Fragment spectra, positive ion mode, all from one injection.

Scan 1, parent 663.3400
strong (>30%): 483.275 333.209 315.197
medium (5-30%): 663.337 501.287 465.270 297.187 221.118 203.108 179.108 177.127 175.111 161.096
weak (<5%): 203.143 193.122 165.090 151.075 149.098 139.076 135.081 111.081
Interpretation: Neutral losses: C6H10O5 to 501.287, C6H12O6 to 483.275.

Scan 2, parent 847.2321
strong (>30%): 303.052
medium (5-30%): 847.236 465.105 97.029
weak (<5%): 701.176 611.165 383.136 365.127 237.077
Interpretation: Tentative composition C39H43O21+. This spectrum alone may not be enough to confirm it.

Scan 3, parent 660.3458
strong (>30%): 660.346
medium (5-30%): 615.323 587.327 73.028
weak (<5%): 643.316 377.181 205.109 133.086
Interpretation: Neutral losses: CH3NO to 615.323. Fragments with one fitting formula: 73.028 C3H5O2+.
